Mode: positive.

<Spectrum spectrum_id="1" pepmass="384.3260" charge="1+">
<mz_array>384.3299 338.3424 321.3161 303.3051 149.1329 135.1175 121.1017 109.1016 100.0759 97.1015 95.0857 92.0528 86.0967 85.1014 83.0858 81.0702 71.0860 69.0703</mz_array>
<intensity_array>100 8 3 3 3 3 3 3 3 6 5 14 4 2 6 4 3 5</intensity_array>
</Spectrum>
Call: By mass alone: 149.1329 C11H17+, 135.1175 C10H15+, 121.1017 C9H13+, 109.1016 C8H13+, 100.0759 C5H10NO+, 97.1015 C7H13+, 95.0857 C7H11+, 86.0967 C5H12N+, 85.1014 C6H13+, 83.0858 C6H11+, 81.0702 C6H9+, 71.0860 C5H11+, 69.0703 C5H9+. Commonly read as 86.0967 (leucine or isoleucine immonium), though other structures fit. Elutes at 353 s.

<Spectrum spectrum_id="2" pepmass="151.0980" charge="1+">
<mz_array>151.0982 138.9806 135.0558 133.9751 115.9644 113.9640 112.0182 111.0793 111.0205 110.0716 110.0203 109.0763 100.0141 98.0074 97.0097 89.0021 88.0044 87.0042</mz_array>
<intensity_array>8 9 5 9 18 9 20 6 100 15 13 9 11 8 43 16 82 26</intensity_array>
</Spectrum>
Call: Ion formula probably C7H11N4+. The call may need more than this one scan. Some main peaks are unassigned, so the spectrum may be mixed. Elutes at 360 s.

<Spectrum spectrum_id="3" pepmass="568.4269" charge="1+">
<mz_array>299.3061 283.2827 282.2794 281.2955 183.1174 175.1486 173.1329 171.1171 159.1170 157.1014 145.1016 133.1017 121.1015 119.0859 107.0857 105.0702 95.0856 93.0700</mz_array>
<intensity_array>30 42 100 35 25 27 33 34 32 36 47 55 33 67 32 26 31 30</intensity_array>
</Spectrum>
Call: Candidate ion formulas, none certain: C38H54N3O+, score 0.38. By mass alone: 173.1329 C13H17+, 171.1171 C13H15+, 159.1170 C12H15+, 157.1014 C12H13+, 145.1016 C11H13+, 133.1017 C10H13+, 121.1015 C9H13+, 119.0859 C9H11+, 107.0857 C8H11+, 105.0702 C8H9+, 95.0856 C7H11+, 93.0700 C7H9+. Elutes at 366 s.

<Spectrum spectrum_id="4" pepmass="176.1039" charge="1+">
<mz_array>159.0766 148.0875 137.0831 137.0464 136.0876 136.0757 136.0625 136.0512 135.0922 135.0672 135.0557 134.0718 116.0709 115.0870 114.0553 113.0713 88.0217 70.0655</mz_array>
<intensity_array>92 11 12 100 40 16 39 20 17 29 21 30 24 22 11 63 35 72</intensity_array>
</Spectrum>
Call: Composition C6H14N3O3+; not identified further. Elutes at 372 s.

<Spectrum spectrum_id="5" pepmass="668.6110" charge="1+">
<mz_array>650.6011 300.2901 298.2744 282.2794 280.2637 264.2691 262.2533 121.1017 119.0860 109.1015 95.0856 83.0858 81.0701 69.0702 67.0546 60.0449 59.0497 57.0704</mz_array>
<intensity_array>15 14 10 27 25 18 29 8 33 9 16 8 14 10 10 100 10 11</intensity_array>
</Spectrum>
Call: Candidate ion formulas, none certain: C41H83NO3P+, score 0.31; C43H78N3O2+, score 0.08. Precursor loses H2O to 650.6011. By mass alone: 121.1017 C9H13+, 119.0860 C9H11+, 109.1015 C8H13+, 95.0856 C7H11+, 83.0858 C6H11+, 81.0701 C6H9+, 69.0702 C5H9+, 67.0546 C5H7+, 60.0449 C2H6NO+, 59.0497 C3H7O+, 57.0704 C4H9+. Elutes at 375 s.

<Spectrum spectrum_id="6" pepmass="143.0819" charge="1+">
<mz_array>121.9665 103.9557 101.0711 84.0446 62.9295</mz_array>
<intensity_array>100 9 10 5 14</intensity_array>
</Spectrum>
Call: Precursor loses C2H2O to 101.0711. By mass alone: 101.0711 C4H9N2O+. Elutes at 378 s.

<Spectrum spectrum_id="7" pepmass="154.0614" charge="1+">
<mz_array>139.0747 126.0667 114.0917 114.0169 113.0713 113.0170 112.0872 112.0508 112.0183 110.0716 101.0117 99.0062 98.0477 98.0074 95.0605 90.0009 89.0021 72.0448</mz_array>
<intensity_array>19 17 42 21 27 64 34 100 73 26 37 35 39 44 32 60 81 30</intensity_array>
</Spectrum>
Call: Ion formula probably C6H8N3O2+. Some main peaks are unassigned, so the spectrum may be mixed. Elutes at 404 s.

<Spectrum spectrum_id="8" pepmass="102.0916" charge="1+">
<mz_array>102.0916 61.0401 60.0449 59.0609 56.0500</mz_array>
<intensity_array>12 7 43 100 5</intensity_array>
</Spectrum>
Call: Composition C5H12NO+; not identified further. Some main peaks are unassigned, so the spectrum may be mixed. Elutes at 405 s.

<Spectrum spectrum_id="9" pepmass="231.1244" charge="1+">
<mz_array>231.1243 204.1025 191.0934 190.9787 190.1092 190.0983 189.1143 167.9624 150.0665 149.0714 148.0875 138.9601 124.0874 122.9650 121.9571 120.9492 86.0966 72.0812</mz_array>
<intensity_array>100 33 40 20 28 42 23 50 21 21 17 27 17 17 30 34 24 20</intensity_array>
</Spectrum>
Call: Ion formula probably C12H15N4O+. The call may need more than this one scan. Elutes at 428 s.

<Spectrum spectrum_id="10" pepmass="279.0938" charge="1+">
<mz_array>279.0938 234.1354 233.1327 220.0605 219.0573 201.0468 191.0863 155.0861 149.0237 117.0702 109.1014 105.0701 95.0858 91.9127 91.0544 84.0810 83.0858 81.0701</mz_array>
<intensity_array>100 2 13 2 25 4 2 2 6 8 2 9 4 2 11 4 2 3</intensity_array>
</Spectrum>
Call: Precursor loses C6H6 to 201.0468. By mass alone: 95.0858 C7H11+, 91.0544 C7H7+, 84.0810 C5H10N+, 83.0858 C6H11+, 81.0701 C6H9+. Commonly read as 91.0544 (benzyl or tropylium), 84.0810 (lysine or pipecolate immonium), though other structures fit. Elutes at 429 s.

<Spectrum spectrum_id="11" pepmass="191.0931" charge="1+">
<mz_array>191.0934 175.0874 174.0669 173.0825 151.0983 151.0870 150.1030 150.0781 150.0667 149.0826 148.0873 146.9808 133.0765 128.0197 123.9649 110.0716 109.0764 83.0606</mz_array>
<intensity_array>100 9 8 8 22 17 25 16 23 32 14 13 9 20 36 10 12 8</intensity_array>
<label>"precursor" "" "C9H8N3O+" "C9H9N4+" "" "C8H11N2O+" "" "" "C7H8N3O+" "C7H9N4+" "C8H10N3+" "" "C8H9N2+" "" "" "C5H8N3+" "C6H9N2+" "C4H7N2+"</label>
</Spectrum>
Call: Ion formula probably C9H11N4O+. (p = 0.54). Elutes at 451 s.

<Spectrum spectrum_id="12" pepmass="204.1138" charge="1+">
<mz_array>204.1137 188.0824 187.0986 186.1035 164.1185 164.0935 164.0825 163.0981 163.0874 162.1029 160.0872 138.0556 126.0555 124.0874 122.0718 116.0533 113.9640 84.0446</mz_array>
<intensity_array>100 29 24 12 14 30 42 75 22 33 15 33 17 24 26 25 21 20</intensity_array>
<label>"precursor" "C10H10N3O+" "" "C11H12N3+" "" "" "C8H10N3O+" "" "C9H11N2O+" "C9H12N3+" "C9H10N3+" "" "" "C6H10N3+" "C6H8N3+" "" "" "C4H6NO+"</label>
</Spectrum>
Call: Ion formula probably C11H14N3O+. The call may need more than this one scan. (p = 0.71). Elutes at 451 s.

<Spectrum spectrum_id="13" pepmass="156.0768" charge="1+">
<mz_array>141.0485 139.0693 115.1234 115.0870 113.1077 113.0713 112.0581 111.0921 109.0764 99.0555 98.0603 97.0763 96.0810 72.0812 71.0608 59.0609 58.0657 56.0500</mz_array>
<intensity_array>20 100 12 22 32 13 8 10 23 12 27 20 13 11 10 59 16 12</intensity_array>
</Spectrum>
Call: Likely formula C6H9N3O2 ([M+H]+, ion C6H10N3O2+). Elutes at 461 s.

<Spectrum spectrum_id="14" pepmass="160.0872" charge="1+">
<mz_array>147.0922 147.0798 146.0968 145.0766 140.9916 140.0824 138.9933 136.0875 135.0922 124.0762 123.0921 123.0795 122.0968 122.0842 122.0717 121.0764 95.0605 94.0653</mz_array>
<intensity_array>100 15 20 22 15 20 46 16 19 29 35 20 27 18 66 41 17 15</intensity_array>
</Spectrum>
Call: Ion formula probably C9H10N3+. This ion alone may not settle the call. Some main peaks are unassigned, so the spectrum may be mixed. Elutes at 462 s.

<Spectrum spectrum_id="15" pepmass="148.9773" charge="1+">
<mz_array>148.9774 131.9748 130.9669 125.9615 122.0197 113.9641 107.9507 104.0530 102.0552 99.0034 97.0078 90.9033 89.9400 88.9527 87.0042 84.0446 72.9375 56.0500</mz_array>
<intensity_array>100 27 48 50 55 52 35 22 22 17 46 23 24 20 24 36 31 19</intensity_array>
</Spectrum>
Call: Likely inorganic or metal-containing ion. (p = 0.80). Elutes at 515 s.

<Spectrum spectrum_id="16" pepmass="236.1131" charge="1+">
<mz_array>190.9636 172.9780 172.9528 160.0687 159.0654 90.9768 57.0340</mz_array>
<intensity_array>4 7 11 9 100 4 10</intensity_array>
<label>"" "" "" "" "C7H11O4+" "" "C3H5O+"</label>
</Spectrum>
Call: [M+NH4]+ of C9H14O6; best candidate, uncertain: triacetin, CC(=O)OCC(COC(C)=O)OC(C)=O. (p = 0.57). Elutes at 524 s.
Ranked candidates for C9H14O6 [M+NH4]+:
- triacetin, CC(=O)OCC(COC(C)=O)OC(C)=O 0.57
- something else 0.43

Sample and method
Species: Mus musculus
Acquired on: Q-Exactive
Study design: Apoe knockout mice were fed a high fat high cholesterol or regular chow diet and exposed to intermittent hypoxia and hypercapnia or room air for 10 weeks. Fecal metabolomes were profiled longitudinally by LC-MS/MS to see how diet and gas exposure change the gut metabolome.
Genotype: Apoe knockout
Material: feces
Project: ApoEKO IHC mousegut
